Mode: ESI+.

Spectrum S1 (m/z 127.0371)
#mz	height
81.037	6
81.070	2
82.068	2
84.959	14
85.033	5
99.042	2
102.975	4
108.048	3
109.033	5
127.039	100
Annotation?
Losses from the precursor: CO to 99.042. Observed at 0.7 min.

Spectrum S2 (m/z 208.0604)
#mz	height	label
104.967	2
116.048	3
144.036	3
145.048	3
162.055	100	C9H8NO2+ (loss of CH2O2)
163.054	13
166.100	3
190.048	34
208.059	15	precursor
What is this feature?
Ion C10H10NO4+, likely [M+H]+ of C10H9NO4; structure open. This scan alone may not settle the call. Observed at 0.7 min.

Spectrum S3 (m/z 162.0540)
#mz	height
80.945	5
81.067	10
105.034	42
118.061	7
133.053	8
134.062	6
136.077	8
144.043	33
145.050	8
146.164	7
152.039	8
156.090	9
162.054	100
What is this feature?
Losses from the precursor: H2O to 144.043. Tentative formulas, best first: C9H8NO2+ 0.93. Assuming C9H8NO2+: main product ions: 144.043 C9H6NO+, 105.034 C7H5O+. Observed at 0.7 min.

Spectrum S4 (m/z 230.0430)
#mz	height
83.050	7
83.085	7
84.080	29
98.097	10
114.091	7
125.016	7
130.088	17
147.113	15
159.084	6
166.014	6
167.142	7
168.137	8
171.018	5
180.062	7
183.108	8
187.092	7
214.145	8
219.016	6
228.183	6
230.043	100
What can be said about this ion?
Best ion formula, uncertain: C10H9NNaO4+. Another ion of the same compound would help confirm this. Observed at 0.7 min.

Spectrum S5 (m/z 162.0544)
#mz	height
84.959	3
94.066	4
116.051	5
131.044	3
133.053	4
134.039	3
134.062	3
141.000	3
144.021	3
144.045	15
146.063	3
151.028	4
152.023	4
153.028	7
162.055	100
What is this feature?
The ion is C9H8NO2+. May be an in-source fragment. Observed at 0.7 min.

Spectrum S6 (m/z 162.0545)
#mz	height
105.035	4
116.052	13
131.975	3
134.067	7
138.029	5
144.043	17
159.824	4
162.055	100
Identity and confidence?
Best ion formula, uncertain: C9H8NO2+. This scan alone may not settle the call. Observed at 0.7 min.

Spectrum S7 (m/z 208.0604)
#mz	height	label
88.023	2
101.058	2
134.059	2
144.043	8	C9H6NO+ (loss of CH2O2 + H2O)
148.039	3
162.055	100	C9H8NO2+ (loss of CH2O2)
162.904	2
163.059	9
190.048	13
197.952	3
208.059	16	precursor
Which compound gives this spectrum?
Ion C10H10NO4+, likely [M+H]+ of C10H9NO4; structure open. This scan alone may not settle the call. Observed at 0.7 min.

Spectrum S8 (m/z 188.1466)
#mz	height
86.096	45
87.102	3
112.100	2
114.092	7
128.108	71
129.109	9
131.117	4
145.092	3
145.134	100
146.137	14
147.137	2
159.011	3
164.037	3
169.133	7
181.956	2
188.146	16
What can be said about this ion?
Fragments with one fitting formula: 86.096 C5H12N+. Observed at 0.8 min.

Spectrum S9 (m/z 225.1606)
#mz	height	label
82.064	5	C5H8N+
86.095	6
88.953	5
119.022	4
122.062	5
128.108	4	C7H14NO+ (loss of C5H7NO)
136.113	4
140.049	4
144.111	4
150.985	4
152.985	5
155.035	4
162.125	23
178.120	8
179.110	6
180.136	4
181.126	7
184.958	4
190.125	5
197.022	4
197.090	5
197.156	6
198.171	7
202.147	9
207.148	100	C12H19N2O+ (loss of H2O)
208.154	8
208.982	4
213.982	6
221.068	6
225.159	17	precursor
Which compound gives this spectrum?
Best ion formula, uncertain: C12H21N2O2+. Observed at 0.8 min.

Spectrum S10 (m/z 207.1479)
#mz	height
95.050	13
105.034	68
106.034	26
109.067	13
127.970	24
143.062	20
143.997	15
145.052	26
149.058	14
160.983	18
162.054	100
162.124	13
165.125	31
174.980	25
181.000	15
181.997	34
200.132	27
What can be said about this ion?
Best ion formula, uncertain: C12H19N2O+. This scan alone may not settle the call. Much of the strong signal is not assigned to this ion. Observed at 0.8 min.

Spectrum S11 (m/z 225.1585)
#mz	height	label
86.098	25
94.067	8
98.976	6
109.098	9
110.092	8
114.971	7
121.098	8	C4H13N2O2+
122.060	14	C7H8NO+
147.102	7
148.037	7
148.073	7
150.125	7
156.983	9
162.129	20	C11H16N+ (loss of CH5NO2)
163.064	5
179.147	6
179.955	6
180.137	14
184.028	16
197.166	5	C11H21N2O+ (loss of CO)
201.007	13
202.985	8
206.076	7
207.149	100	C12H19N2O+ (loss of H2O)
209.947	5
214.122	9
215.018	5
225.156	38
Best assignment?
Best ion formula, uncertain: C12H21N2O2+. This scan alone may not settle the call. Observed at 0.9 min.

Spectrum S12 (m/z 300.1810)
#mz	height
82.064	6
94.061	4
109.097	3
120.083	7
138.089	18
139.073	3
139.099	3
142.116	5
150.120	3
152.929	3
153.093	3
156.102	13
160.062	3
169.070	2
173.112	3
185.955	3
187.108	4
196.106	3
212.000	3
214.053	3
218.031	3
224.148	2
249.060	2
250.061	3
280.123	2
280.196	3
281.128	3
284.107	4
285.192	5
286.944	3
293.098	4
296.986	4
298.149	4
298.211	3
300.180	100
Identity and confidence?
The ion is C15H26NO5+. Observed at 0.9 min.

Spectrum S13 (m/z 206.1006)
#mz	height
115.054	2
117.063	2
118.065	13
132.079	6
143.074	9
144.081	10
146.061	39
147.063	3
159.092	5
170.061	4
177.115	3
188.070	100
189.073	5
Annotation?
Fragments with one fitting formula: 144.081 C10H10N+, 118.065 C8H8N+. Observed at 0.9 min.

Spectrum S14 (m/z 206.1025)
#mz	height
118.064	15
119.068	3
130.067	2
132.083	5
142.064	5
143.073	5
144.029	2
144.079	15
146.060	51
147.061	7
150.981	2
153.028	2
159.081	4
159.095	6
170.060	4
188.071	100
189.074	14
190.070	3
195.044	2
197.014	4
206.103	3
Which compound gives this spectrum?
Unknown. Observed at 1.0 min.

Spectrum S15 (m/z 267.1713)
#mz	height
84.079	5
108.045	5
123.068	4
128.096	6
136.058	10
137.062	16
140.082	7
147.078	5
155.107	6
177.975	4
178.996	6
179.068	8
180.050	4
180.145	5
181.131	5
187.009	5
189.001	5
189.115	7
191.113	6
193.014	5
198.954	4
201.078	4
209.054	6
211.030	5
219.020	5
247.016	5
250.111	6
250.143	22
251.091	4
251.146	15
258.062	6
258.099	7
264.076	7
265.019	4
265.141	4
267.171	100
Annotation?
Best ion formula, uncertain: C14H23N2O3+. Observed at 1.0 min.

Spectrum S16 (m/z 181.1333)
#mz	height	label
82.066	7	C5H8N+ (loss of C5H9NO)
100.076	7	C5H10NO+ (loss of C5H7N)
121.099	7
122.060	20	C7H8NO+ (loss of C3H9N)
123.037	5
126.017	9
134.957	10
136.034	10
136.112	100	C9H14N+ (loss of CH3NO)
139.071	7
140.846	11
141.962	17
142.037	9
149.016	12
152.956	7
153.137	51
154.137	10
157.937	6
159.971	22
160.081	7
161.921	5
163.129	11
164.107	18	C10H14NO+ (loss of NH3)
165.105	7
170.975	6
177.978	5
181.133	96	precursor
What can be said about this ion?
Ion C10H17N2O+, likely [M+H]+ of C10H16N2O; structure open. Observed at 1.0 min.

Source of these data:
Sample origin: Homo sapiens
Instrument: impact
Study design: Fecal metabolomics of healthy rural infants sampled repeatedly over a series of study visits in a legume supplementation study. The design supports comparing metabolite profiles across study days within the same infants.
Run details: method: C18 reverse phase, ESI positive, Maxis Impact HD; clinical group: healthy; time: day 18; extract: ethanol-water (9:1); material: feces
Dataset: Malawi Legume Study
Tags: Stool, metabolomics
